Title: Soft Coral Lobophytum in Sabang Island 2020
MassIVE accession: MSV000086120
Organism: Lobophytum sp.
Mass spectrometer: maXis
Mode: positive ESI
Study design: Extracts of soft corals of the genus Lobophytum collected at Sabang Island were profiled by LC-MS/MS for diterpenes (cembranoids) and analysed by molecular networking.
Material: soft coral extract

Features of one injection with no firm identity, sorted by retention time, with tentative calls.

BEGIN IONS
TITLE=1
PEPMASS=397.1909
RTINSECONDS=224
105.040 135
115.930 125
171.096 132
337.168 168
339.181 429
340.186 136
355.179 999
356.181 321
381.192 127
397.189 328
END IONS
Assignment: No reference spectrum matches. Formula: undetermined. Mass differences fit C2H2O to 355.179, C2H4O2 to 337.168.

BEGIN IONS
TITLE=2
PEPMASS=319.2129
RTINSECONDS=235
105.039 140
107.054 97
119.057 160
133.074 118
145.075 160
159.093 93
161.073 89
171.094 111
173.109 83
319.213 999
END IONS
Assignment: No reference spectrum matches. Formula: undetermined.

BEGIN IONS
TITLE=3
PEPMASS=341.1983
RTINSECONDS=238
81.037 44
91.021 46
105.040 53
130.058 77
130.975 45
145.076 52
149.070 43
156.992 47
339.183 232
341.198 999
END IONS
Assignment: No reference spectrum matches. Formula: undetermined. Fragments with one fitting formula: 145.076 C9H9N2+.

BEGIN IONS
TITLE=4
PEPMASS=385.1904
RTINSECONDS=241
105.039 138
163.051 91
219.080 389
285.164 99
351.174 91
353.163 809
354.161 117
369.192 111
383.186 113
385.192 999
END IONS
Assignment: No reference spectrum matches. Formula: undetermined. Mass differences fit CH4O to 353.163.

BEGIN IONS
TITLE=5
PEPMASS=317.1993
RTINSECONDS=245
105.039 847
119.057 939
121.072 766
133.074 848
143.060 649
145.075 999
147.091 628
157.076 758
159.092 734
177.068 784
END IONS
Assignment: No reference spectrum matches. Formula: undetermined. Fragments with one fitting formula: 159.092 C10H11N2+, 157.076 C10H9N2+, 147.091 C9H11N2+. Possible markers: 159.092 (tryptophan immonium).

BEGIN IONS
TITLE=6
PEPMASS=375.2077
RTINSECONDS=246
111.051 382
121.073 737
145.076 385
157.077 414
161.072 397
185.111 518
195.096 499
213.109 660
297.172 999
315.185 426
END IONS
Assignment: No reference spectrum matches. Formula: undetermined. Mass differences fit C2H4O2 to 315.185. Fragments with one fitting formula: 145.076 C9H9N2+.

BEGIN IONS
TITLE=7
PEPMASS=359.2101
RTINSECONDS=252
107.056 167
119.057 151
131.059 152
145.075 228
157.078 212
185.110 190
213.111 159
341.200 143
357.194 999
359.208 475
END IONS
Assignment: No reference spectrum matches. Ranked ion formulas (unconfirmed): C17H32N2O4P+ 0.20.

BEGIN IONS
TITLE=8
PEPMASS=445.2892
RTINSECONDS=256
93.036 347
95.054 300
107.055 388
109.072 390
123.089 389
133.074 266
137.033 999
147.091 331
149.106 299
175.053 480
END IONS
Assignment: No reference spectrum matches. Formula: undetermined. Fragments with one fitting formula: 147.091 C9H11N2+.

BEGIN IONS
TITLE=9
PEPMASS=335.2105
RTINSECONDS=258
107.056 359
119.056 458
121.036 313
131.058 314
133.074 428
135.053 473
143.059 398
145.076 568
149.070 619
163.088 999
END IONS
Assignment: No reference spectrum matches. Formula: undetermined. Fragments with one fitting formula: 145.076 C9H9N2+.

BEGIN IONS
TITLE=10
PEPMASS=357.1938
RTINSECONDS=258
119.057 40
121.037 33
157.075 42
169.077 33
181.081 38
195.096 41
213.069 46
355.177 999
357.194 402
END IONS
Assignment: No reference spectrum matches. Ranked ion formulas (unconfirmed): C17H30N2O4P+ 0.08.

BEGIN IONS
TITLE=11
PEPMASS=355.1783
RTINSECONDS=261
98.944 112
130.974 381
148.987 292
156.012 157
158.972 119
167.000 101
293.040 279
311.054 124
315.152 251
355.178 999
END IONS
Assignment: Reads as calcium adduct ion (CaC15H32O5Na+).

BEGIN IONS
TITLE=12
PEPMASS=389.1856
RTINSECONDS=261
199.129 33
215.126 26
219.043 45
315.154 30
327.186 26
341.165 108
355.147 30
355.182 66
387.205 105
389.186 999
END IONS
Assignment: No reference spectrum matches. Formula: undetermined.

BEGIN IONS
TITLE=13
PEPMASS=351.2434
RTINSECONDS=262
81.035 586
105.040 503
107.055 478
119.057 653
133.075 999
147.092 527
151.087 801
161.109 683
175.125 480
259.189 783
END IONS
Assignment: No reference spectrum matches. Formula: undetermined. Fragments with one fitting formula: 151.087 C8H11N2O+, 147.092 C9H11N2+.

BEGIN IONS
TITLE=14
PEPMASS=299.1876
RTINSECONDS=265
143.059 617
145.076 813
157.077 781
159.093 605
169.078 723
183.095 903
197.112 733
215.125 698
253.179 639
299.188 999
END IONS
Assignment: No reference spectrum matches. Formula: undetermined. Fragments with one fitting formula: 145.076 C9H9N2+.

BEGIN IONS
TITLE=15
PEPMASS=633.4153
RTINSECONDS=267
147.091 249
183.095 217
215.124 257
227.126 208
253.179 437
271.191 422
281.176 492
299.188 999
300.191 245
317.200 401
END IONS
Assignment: Ion formula C40H57O6+; adduct and structure open. This ion alone may not settle the call.

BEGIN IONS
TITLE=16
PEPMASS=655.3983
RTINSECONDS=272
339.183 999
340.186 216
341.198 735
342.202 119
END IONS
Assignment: Ion formula probably C40H56NaO6+.

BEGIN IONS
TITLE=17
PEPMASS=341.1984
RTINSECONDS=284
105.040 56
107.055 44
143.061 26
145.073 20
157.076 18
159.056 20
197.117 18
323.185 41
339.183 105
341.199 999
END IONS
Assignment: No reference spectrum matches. Formula: undetermined. Fragments with one fitting formula: 157.076 C10H9N2+.

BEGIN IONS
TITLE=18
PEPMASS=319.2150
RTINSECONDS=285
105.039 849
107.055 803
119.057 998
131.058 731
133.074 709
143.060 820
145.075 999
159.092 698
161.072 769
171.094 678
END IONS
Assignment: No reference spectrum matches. Formula: undetermined. Fragments with one fitting formula: 159.092 C10H11N2+. Possible markers: 159.092 (tryptophan immonium).

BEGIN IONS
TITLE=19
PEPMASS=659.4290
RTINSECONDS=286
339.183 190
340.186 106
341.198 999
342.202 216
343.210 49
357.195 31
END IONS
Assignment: Ion formula probably C40H60NaO6+. This ion alone may not settle the call.

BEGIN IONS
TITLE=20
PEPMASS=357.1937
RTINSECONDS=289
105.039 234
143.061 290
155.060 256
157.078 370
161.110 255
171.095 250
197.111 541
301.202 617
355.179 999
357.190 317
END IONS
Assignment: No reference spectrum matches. Formula: undetermined.

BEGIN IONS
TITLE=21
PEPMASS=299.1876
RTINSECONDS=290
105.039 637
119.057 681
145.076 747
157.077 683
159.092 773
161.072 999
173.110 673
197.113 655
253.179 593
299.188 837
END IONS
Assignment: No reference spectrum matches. Formula: undetermined. Fragments with one fitting formula: 159.092 C10H11N2+, 145.076 C9H9N2+. Possible markers: 159.092 (tryptophan immonium).

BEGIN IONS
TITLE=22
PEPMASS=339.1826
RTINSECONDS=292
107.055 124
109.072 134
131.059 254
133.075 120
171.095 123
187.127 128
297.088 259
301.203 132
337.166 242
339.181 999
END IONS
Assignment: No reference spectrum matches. Formula: undetermined.

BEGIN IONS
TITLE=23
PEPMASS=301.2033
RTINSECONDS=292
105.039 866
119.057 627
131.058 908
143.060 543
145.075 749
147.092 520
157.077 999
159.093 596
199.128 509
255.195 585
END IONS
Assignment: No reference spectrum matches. Formula: undetermined. Fragments with one fitting formula: 147.092 C9H11N2+.

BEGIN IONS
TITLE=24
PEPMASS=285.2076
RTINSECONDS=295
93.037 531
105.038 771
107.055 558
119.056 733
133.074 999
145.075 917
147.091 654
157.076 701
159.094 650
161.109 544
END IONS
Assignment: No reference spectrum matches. Formula: undetermined. Fragments with one fitting formula: 157.076 C10H9N2+, 147.091 C9H11N2+.

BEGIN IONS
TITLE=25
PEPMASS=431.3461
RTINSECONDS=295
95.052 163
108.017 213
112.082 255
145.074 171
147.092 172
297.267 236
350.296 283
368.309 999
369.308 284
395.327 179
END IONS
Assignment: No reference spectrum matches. Formula: undetermined.

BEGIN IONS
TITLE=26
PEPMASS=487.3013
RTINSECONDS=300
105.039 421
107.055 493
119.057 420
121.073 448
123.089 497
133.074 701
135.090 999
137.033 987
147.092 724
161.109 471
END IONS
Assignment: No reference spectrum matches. Formula: undetermined. Fragments with one fitting formula: 147.092 C9H11N2+.

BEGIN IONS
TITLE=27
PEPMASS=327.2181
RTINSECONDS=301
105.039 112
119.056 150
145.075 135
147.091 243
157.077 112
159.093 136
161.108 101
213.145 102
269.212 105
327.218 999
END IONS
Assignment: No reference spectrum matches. Formula: undetermined. Fragments with one fitting formula: 147.091 C9H11N2+.

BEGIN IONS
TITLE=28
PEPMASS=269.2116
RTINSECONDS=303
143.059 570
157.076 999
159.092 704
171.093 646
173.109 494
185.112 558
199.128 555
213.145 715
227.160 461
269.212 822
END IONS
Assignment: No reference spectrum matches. Formula: undetermined.

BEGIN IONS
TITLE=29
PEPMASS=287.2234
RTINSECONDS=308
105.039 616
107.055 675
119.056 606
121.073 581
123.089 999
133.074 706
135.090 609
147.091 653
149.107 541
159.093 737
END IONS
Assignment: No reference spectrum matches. Formula: undetermined. Fragments with one fitting formula: 149.107 C9H13N2+.

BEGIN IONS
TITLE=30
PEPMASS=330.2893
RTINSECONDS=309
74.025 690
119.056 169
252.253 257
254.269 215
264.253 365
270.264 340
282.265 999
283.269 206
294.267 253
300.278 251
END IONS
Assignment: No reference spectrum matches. Formula: undetermined. Mass differences fit CH2O to 300.278, 2 H2O to 294.267.
